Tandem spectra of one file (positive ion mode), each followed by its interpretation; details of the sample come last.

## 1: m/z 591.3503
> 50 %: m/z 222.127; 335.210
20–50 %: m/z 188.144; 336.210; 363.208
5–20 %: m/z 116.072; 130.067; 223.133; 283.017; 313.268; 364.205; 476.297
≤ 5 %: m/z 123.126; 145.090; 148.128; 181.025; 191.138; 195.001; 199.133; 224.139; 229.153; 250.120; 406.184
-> Best ion formula, uncertain: C34H47N4O5+. (p = 0.63). Eluted at 385 s.
Annotated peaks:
  364.205 C22H26N3O2+
  363.208 C23H27N2O2+
  250.120 C12H16N3O3+
  229.153 C11H21N2O3+
  222.127 C16H16N+
  188.144 C13H18N+
  181.025 C7H5N2O4+
  116.072 C5H10NO2+

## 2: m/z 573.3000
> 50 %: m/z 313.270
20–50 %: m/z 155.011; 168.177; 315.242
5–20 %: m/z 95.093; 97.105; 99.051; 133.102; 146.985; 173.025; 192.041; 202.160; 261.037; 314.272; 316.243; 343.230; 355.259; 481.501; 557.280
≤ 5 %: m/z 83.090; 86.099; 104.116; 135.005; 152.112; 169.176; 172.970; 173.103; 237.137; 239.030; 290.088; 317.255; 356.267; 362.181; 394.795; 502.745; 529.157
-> Best ion formula, uncertain: C25H50O12P+. A better scan would help confirm this. Some main peaks are unassigned, so the spectrum may be mixed. Eluted at 386 s.

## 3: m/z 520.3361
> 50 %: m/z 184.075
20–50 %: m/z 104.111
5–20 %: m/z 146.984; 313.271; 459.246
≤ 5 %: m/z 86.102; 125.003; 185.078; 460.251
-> Ion C26H51NO7P+, likely [M+H]+ of C26H50NO7P; structure open. Class: Glycerophospholipids. A better scan would help confirm this. (p = 0.78). Eluted at 394 s.
Annotated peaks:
  146.984 C4H4O4P+

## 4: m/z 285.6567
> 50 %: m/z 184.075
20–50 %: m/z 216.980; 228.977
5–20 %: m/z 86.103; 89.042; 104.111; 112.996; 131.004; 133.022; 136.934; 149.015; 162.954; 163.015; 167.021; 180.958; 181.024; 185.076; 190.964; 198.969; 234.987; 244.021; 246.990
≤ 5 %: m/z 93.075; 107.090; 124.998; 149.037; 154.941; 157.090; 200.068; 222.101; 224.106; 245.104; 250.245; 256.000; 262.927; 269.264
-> Reads as inorganic or metal-containing ion. A better scan would help confirm this. (p = 0.73). Eluted at 396 s.

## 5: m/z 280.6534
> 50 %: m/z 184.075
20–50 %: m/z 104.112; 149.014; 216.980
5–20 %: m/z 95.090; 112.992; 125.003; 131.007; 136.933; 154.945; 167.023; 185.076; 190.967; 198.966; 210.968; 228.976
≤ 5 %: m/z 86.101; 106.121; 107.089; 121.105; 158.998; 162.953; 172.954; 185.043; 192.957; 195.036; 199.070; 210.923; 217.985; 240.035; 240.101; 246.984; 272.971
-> Reads as inorganic or metal-containing ion. A better scan would help confirm this. (p = 0.73). Eluted at 405 s.

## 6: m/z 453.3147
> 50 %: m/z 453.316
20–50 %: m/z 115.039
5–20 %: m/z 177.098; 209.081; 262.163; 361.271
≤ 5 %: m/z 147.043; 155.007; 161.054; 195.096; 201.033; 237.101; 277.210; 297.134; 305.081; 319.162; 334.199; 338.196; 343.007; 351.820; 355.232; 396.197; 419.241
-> Best ion formula, uncertain: C24H46NaO6+. A better scan would help confirm this. Eluted at 415 s.

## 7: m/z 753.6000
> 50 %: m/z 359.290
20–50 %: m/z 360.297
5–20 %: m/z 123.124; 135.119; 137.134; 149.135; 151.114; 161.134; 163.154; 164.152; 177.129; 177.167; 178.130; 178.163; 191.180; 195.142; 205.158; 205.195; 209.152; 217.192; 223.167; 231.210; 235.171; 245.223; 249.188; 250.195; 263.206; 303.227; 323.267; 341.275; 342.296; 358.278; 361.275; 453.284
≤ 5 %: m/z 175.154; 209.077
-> Ion formula C48H81O6+; adduct and structure open. A better scan would help confirm this. Some main peaks are unassigned, so the spectrum may be mixed. Eluted at 433 s.

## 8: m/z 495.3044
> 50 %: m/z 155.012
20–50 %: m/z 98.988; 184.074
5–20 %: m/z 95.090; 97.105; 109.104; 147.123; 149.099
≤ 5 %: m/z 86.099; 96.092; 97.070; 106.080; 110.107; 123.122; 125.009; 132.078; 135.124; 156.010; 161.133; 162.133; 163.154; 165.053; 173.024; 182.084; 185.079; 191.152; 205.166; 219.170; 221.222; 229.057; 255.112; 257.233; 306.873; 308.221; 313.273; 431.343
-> Ion C24H48O8P+, likely [M+H]+ of C24H47O8P; structure open. Class: Glycerophospholipids. A better scan would help confirm this. (p = 0.91). Eluted at 436 s.
Annotated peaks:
  313.273 C19H37O3+
  184.074 C9H12O4+•

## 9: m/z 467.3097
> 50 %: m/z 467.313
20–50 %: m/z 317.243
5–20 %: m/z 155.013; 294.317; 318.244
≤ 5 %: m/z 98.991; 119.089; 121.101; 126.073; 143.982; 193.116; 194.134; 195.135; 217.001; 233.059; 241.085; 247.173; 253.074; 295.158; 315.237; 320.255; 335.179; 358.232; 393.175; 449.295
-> Best ion formula, uncertain: C23H48O7P+. A better scan would help confirm this. Eluted at 440 s.

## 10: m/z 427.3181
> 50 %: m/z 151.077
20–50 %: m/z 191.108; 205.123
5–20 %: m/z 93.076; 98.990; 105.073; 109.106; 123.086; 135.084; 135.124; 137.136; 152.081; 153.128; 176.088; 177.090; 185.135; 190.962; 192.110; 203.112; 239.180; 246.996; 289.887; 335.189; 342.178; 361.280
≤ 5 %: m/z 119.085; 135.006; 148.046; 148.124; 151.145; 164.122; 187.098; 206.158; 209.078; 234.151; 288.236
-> Ion formula C28H43O3+; adduct and structure open. Some main peaks are unassigned, so the spectrum may be mixed. Eluted at 441 s.

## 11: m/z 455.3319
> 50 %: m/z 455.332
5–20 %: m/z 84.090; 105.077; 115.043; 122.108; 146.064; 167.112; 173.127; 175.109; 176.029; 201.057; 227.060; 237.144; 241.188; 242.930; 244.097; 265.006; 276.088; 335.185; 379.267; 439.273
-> Best ion formula, uncertain: C24H48NaO6+. A better scan would help confirm this. Eluted at 442 s.

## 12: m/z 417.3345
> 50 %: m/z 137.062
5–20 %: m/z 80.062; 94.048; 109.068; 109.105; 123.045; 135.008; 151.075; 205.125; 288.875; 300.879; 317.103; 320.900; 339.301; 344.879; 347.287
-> Best ion formula, uncertain: C27H45O3+. Some main peaks are unassigned, so the spectrum may be mixed. Eluted at 461 s.

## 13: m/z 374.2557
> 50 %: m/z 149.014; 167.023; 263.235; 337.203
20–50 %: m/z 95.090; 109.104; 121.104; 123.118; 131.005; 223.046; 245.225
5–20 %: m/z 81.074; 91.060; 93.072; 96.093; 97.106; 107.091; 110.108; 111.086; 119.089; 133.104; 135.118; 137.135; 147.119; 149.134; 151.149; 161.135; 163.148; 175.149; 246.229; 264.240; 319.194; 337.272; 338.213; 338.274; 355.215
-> Small ions: 163.148 C12H19+, 151.149 C11H19+. Eluted at 465 s.

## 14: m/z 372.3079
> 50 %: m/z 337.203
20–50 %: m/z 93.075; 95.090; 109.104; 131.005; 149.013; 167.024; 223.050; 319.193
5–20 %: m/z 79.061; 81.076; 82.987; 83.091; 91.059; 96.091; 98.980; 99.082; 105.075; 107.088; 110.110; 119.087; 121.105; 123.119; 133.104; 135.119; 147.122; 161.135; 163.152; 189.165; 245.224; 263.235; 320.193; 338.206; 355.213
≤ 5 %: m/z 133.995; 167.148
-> Ion formula C21H42NO4+; adduct and structure open. Some main peaks are unassigned, so the spectrum may be mixed. Eluted at 467 s.

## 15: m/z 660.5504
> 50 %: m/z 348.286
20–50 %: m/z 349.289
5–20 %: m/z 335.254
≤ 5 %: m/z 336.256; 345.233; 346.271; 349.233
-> Best ion formula, uncertain: C41H74NO5+. Eluted at 475 s.

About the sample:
Sample origin: Mus musculus
Mass spectrometer: maXis 4G
Study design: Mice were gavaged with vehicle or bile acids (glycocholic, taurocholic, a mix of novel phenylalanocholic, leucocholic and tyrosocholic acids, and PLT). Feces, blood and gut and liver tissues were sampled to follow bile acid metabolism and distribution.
Extract: methanol-water (7:3)
Treatment: vehicle
Time: time point 3
Material: feces
Dataset: Bile acids gavage experiment
